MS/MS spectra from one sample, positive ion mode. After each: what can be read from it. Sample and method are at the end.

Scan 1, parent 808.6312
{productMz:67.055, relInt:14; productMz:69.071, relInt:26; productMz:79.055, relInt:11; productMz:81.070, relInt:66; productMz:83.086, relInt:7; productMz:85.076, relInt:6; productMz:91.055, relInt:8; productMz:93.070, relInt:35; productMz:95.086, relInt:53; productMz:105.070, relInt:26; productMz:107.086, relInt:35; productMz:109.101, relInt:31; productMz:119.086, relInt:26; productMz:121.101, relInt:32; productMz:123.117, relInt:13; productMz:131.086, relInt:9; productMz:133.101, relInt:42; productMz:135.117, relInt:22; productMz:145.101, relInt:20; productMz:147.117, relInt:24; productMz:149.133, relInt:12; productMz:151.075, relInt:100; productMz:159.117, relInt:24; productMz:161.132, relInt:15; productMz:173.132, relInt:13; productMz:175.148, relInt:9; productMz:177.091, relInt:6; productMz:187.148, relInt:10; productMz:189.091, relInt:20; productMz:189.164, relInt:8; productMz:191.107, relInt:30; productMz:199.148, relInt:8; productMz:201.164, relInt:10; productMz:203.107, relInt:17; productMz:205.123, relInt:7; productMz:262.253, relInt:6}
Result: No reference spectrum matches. Formula: undetermined. Low-mass fragments fit 173.132 C13H17+, 161.132 C12H17+, 159.117 C12H15+, 149.133 C11H17+, 147.117 C11H15+, 145.101 C11H13+, 135.117 C10H15+, 133.101 C10H13+, 131.086 C10H11+, 123.117 C9H15+, 119.086 C9H11+, 109.101 C8H13+, 107.086 C8H11+, 105.070 C8H9+, 95.086 C7H11+, 93.070 C7H9+, 91.055 C7H7+, 85.076 C4H9N2+, 83.086 C6H11+, 81.070 C6H9+, 79.055 C6H7+, 69.071 C5H9+, 67.055 C5H7+. Elutes at 8.9 min.

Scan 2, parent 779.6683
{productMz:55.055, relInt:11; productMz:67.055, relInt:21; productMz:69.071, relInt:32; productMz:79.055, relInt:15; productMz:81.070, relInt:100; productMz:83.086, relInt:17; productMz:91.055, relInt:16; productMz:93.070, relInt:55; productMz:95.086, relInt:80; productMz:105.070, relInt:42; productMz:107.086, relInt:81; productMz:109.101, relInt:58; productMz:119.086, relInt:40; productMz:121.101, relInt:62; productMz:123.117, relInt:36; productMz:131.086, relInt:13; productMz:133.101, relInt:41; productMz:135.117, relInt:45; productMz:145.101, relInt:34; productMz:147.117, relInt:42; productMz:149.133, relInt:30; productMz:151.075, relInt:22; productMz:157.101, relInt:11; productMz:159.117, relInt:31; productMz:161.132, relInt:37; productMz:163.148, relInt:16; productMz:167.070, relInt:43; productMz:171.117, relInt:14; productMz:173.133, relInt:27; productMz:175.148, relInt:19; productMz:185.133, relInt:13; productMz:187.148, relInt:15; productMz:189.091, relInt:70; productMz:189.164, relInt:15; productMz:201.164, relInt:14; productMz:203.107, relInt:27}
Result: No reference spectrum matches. Formula: undetermined. Low-mass fragments fit 173.133 C13H17+, 171.117 C13H15+, 163.148 C12H19+, 161.132 C12H17+, 159.117 C12H15+, 157.101 C12H13+, 149.133 C11H17+, 147.117 C11H15+, 135.117 C10H15+, 133.101 C10H13+, 131.086 C10H11+, 123.117 C9H15+, 119.086 C9H11+, 109.101 C8H13+, 107.086 C8H11+, 105.070 C8H9+, 95.086 C7H11+, 93.070 C7H9+, 91.055 C7H7+, 83.086 C6H11+, 81.070 C6H9+, 79.055 C6H7+, 69.071 C5H9+, 67.055 C5H7+, 55.055 C4H7+. Elutes at 9.5 min.

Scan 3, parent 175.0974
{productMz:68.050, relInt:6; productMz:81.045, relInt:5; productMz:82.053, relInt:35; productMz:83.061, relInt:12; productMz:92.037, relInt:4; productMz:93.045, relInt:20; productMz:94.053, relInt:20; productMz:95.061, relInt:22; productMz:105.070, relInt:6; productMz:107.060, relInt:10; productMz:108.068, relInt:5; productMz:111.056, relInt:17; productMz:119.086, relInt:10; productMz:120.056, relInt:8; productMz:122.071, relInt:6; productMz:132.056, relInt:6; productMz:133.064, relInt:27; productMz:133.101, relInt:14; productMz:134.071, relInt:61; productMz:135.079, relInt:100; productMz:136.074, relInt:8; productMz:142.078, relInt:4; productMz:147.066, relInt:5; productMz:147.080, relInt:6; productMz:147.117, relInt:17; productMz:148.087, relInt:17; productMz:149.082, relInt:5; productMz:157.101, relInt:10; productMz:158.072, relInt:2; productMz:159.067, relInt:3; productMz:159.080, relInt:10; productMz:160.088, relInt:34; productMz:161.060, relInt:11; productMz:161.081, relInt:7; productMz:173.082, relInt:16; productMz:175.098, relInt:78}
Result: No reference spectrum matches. Formula: undetermined. Low-mass fragments fit 134.071 C7H8N3+, 133.101 C10H13+, 132.056 C7H6N3+, 122.071 C6H8N3+, 120.056 C6H6N3+, 119.086 C9H11+, 107.060 C6H7N2+, 95.061 C5H7N2+, 93.045 C5H5N2+, 83.061 C4H7N2+, 68.050 C4H6N+. Elutes at 9.6 min.

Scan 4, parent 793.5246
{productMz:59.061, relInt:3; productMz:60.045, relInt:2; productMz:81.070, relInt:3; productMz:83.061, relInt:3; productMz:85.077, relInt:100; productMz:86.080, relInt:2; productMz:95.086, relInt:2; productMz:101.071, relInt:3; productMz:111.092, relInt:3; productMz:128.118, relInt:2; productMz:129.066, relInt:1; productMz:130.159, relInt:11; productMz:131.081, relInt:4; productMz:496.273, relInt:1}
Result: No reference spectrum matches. Formula: undetermined. Low-mass fragments fit 130.159 C8H20N+, 85.077 C4H9N2+. Elutes at 9.9 min.

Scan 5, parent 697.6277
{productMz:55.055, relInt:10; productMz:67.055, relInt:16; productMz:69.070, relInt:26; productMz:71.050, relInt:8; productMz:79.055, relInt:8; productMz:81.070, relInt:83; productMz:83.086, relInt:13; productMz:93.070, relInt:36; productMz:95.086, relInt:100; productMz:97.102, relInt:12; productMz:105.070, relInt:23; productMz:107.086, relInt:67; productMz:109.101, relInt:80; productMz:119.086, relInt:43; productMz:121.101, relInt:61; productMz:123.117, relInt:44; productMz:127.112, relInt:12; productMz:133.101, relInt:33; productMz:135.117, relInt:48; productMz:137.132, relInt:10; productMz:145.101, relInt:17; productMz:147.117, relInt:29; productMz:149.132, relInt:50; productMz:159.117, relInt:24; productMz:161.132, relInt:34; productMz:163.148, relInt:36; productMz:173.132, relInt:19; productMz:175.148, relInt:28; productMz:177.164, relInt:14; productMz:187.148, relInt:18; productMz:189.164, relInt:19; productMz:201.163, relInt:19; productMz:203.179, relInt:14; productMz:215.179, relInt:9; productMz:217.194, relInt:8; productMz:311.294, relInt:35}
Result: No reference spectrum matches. Formula: undetermined. Low-mass fragments fit 163.148 C12H19+, 159.117 C12H15+, 149.132 C11H17+, 147.117 C11H15+, 137.132 C10H17+, 135.117 C10H15+, 133.101 C10H13+, 127.112 C8H15O+, 123.117 C9H15+, 119.086 C9H11+, 109.101 C8H13+, 107.086 C8H11+, 105.070 C8H9+, 97.102 C7H13+, 95.086 C7H11+, 93.070 C7H9+, 83.086 C6H11+, 81.070 C6H9+, 79.055 C6H7+, 71.050 C4H7O+, 69.070 C5H9+, 67.055 C5H7+, 55.055 C4H7+. Elutes at 10.2 min.

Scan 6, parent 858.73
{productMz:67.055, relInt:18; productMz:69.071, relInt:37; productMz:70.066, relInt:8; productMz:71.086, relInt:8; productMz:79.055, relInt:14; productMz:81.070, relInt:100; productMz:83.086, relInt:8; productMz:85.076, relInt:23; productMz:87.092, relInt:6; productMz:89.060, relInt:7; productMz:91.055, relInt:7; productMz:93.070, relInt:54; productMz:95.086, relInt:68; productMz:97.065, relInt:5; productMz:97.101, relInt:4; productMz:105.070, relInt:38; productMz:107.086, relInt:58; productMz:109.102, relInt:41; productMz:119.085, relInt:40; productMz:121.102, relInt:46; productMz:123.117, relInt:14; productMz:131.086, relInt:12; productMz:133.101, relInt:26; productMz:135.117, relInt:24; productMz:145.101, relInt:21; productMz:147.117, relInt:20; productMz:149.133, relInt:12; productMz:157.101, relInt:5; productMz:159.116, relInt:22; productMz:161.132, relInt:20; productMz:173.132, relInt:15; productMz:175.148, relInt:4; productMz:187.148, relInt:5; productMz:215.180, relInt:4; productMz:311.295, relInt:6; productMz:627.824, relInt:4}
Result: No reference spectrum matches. Formula: undetermined. Low-mass fragments fit 173.132 C13H17+, 161.132 C12H17+, 157.101 C12H13+, 149.133 C11H17+, 147.117 C11H15+, 145.101 C11H13+, 135.117 C10H15+, 133.101 C10H13+, 131.086 C10H11+, 123.117 C9H15+, 119.085 C9H11+, 109.102 C8H13+, 107.086 C8H11+, 105.070 C8H9+, 97.065 C6H9O+, 95.086 C7H11+, 93.070 C7H9+, 91.055 C7H7+, 89.060 C4H9O2+, 87.092 C4H11N2+, 85.076 C4H9N2+, 83.086 C6H11+, 81.070 C6H9+, 79.055 C6H7+, 71.086 C5H11+, 70.066 C4H8N+, 69.071 C5H9+, 67.055 C5H7+. Elutes at 10.2 min.

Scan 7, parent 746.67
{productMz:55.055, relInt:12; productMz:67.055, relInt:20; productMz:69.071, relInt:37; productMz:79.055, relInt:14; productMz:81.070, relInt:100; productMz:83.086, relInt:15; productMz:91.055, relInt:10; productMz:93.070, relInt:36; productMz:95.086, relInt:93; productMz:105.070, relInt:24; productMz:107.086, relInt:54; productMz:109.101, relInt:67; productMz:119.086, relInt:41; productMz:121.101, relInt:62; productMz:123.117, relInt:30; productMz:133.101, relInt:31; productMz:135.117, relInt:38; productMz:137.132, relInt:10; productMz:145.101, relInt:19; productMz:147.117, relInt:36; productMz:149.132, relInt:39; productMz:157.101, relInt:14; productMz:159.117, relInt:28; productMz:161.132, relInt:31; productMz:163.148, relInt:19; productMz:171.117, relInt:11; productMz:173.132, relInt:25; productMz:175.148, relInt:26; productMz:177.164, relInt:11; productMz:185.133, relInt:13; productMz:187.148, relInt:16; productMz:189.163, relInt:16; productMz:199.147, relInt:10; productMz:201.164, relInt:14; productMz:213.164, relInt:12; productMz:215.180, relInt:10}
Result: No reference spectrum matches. Formula: undetermined. Low-mass fragments fit 173.132 C13H17+, 171.117 C13H15+, 163.148 C12H19+, 161.132 C12H17+, 159.117 C12H15+, 157.101 C12H13+, 149.132 C11H17+, 147.117 C11H15+, 145.101 C11H13+, 137.132 C10H17+, 135.117 C10H15+, 133.101 C10H13+, 123.117 C9H15+, 119.086 C9H11+, 109.101 C8H13+, 107.086 C8H11+, 105.070 C8H9+, 95.086 C7H11+, 93.070 C7H9+, 91.055 C7H7+, 83.086 C6H11+, 81.070 C6H9+, 79.055 C6H7+, 69.071 C5H9+, 67.055 C5H7+, 55.055 C4H7+. Elutes at 10.3 min.

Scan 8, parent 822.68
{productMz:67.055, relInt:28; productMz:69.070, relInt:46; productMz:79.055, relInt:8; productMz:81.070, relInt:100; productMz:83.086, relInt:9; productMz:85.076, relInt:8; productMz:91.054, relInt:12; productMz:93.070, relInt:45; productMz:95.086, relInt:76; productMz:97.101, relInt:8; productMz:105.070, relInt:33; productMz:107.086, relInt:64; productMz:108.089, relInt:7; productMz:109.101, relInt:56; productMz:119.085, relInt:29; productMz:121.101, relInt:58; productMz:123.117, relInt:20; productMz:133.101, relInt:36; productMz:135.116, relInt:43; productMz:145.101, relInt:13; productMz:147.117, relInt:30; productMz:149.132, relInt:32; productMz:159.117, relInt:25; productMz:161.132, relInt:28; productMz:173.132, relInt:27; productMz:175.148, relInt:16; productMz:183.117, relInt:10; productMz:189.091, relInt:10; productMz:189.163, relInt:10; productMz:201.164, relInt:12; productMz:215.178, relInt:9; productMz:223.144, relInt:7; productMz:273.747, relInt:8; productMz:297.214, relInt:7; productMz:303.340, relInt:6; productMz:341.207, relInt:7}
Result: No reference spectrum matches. Formula: undetermined. Low-mass fragments fit 173.132 C13H17+, 159.117 C12H15+, 147.117 C11H15+, 145.101 C11H13+, 133.101 C10H13+, 123.117 C9H15+, 119.085 C9H11+, 109.101 C8H13+, 107.086 C8H11+, 105.070 C8H9+, 97.101 C7H13+, 95.086 C7H11+, 93.070 C7H9+, 91.054 C7H7+, 85.076 C4H9N2+, 83.086 C6H11+, 81.070 C6H9+, 79.055 C6H7+, 69.070 C5H9+, 67.055 C5H7+. Elutes at 10.3 min.

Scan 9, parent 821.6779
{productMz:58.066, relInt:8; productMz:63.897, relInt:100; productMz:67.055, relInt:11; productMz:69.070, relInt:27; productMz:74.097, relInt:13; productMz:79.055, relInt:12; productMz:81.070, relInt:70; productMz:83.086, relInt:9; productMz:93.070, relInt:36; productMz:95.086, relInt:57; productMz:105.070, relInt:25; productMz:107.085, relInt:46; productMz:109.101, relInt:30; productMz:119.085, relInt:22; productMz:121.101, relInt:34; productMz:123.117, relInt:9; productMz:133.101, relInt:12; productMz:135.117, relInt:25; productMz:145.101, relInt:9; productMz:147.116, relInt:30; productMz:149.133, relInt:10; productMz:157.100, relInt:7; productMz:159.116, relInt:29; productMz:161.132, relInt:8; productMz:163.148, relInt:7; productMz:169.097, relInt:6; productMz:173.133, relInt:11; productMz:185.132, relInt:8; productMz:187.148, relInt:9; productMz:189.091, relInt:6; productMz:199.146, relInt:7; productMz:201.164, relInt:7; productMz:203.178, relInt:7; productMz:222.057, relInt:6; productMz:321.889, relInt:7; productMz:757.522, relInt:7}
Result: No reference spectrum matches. Formula: undetermined. Low-mass fragments fit 173.133 C13H17+, 169.097 C8H13N2O2+, 149.133 C11H17+, 145.101 C11H13+, 135.117 C10H15+, 133.101 C10H13+, 123.117 C9H15+, 119.085 C9H11+, 109.101 C8H13+, 107.085 C8H11+, 105.070 C8H9+, 95.086 C7H11+, 93.070 C7H9+, 83.086 C6H11+, 81.070 C6H9+, 79.055 C6H7+, 74.097 C4H12N+, 69.070 C5H9+, 67.055 C5H7+, 58.066 C3H8N+. Elutes at 10.3 min.

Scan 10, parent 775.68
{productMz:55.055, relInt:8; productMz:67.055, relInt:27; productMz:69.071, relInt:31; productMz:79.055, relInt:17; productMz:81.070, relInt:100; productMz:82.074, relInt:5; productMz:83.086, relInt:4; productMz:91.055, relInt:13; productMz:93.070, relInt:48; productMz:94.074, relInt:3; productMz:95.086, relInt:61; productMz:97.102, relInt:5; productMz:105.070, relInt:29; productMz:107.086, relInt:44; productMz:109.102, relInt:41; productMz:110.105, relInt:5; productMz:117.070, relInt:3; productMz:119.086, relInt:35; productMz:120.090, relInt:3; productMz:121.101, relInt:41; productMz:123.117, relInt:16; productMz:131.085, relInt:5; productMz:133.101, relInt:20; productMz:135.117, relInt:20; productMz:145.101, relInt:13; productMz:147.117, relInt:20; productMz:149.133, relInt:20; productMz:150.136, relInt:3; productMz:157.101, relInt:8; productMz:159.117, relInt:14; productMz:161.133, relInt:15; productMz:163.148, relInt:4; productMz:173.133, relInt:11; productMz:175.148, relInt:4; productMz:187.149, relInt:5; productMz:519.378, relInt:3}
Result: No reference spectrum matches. Formula: undetermined. Low-mass fragments fit 173.133 C13H17+, 161.133 C12H17+, 159.117 C12H15+, 157.101 C12H13+, 149.133 C11H17+, 147.117 C11H15+, 145.101 C11H13+, 135.117 C10H15+, 133.101 C10H13+, 123.117 C9H15+, 119.086 C9H11+, 109.102 C8H13+, 107.086 C8H11+, 105.070 C8H9+, 97.102 C7H13+, 95.086 C7H11+, 93.070 C7H9+, 91.055 C7H7+, 81.070 C6H9+, 79.055 C6H7+, 69.071 C5H9+, 67.055 C5H7+. Elutes at 10.5 min.

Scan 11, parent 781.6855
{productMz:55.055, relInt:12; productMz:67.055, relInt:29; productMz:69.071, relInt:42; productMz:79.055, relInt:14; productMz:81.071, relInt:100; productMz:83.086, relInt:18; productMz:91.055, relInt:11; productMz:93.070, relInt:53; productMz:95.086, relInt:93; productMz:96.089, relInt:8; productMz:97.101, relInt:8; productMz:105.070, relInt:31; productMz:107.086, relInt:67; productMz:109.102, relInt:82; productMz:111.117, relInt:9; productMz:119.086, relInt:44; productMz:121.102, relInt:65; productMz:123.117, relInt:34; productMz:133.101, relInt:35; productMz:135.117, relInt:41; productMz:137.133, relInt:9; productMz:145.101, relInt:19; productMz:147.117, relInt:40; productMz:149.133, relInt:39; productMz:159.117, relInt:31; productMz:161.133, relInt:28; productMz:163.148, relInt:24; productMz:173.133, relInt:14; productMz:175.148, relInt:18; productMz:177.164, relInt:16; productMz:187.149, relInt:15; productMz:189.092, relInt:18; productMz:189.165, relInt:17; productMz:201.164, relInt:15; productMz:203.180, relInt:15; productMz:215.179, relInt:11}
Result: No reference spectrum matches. Formula: undetermined. Low-mass fragments fit 173.133 C13H17+, 163.148 C12H19+, 161.133 C12H17+, 159.117 C12H15+, 149.133 C11H17+, 147.117 C11H15+, 145.101 C11H13+, 137.133 C10H17+, 135.117 C10H15+, 133.101 C10H13+, 123.117 C9H15+, 119.086 C9H11+, 111.117 C8H15+, 109.102 C8H13+, 107.086 C8H11+, 105.070 C8H9+, 97.101 C7H13+, 95.086 C7H11+, 93.070 C7H9+, 91.055 C7H7+, 83.086 C6H11+, 81.071 C6H9+, 79.055 C6H7+, 69.071 C5H9+, 67.055 C5H7+, 55.055 C4H7+. Elutes at 10.5 min.

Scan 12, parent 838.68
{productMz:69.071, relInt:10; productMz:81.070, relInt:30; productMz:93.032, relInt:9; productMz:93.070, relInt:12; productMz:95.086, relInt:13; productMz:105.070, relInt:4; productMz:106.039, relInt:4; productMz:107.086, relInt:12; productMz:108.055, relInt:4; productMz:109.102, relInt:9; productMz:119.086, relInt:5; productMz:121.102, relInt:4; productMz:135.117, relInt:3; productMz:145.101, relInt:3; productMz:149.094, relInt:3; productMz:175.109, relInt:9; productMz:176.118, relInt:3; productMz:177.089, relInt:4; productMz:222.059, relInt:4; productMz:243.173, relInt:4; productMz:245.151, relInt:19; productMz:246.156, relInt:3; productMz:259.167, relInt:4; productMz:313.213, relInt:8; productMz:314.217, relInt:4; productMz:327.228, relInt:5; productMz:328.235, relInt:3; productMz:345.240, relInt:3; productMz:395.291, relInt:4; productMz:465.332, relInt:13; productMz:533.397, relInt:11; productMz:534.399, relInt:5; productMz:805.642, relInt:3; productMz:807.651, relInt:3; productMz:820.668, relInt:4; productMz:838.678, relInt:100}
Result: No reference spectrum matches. Formula: undetermined. Low-mass fragments fit 145.101 C11H13+, 135.117 C10H15+, 119.086 C9H11+, 109.102 C8H13+, 107.086 C8H11+, 105.070 C8H9+, 95.086 C7H11+, 93.070 C7H9+, 81.070 C6H9+, 69.071 C5H9+. Elutes at 10.6 min.

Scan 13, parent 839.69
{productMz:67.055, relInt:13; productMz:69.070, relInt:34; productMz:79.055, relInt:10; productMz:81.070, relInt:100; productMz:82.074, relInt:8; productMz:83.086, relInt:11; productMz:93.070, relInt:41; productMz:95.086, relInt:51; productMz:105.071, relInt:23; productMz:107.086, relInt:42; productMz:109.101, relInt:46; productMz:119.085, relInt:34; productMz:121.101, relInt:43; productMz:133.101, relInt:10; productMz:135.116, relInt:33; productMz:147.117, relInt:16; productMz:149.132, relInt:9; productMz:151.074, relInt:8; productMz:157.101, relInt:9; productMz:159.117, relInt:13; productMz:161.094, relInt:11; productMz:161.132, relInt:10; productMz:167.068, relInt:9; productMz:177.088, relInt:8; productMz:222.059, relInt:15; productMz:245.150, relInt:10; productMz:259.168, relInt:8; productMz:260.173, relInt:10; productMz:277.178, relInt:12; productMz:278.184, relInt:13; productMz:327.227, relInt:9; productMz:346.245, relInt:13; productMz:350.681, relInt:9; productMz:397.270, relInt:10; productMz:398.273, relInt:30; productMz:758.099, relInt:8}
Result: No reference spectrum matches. Formula: undetermined. Low-mass fragments fit 161.132 C12H17+, 159.117 C12H15+, 157.101 C12H13+, 149.132 C11H17+, 147.117 C11H15+, 133.101 C10H13+, 119.085 C9H11+, 109.101 C8H13+, 107.086 C8H11+, 105.071 C8H9+, 95.086 C7H11+, 93.070 C7H9+, 83.086 C6H11+, 81.070 C6H9+, 79.055 C6H7+, 69.070 C5H9+, 67.055 C5H7+. Elutes at 10.8 min.

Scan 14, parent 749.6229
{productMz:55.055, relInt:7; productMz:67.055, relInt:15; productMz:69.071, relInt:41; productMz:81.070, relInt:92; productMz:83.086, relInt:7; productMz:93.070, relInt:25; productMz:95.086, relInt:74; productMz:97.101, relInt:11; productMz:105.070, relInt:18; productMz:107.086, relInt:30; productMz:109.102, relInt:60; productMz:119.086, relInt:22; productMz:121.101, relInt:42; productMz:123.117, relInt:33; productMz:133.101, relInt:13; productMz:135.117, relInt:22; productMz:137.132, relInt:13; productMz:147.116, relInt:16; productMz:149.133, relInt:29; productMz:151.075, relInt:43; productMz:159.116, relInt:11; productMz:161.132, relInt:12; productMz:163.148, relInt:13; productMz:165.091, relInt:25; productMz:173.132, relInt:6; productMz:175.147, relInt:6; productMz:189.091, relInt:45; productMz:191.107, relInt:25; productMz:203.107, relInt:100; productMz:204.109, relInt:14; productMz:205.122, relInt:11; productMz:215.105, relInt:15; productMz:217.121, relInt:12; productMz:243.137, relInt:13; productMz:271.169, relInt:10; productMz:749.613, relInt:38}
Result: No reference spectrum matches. Formula: undetermined. Low-mass fragments fit 149.133 C11H17+, 135.117 C10H15+, 133.101 C10H13+, 123.117 C9H15+, 119.086 C9H11+, 109.102 C8H13+, 107.086 C8H11+, 105.070 C8H9+, 97.101 C7H13+, 95.086 C7H11+, 93.070 C7H9+, 83.086 C6H11+, 81.070 C6H9+, 69.071 C5H9+, 67.055 C5H7+, 55.055 C4H7+. Elutes at 11.0 min.

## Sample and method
Organism: Euphorbiaceae
Acquired on: Q-Exactive Plus
Preparation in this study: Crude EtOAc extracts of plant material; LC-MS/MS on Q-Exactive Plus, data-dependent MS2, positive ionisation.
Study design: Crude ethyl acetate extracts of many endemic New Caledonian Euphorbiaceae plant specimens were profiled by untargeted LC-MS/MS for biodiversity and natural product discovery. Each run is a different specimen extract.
Method: Q-Exactive Plus, ddMS2, positive mode
Extract: ethyl acetate
Setting: New Caledonia
Material: plant crude extract
Data set: New Caledonian Euphorbiaceae part2
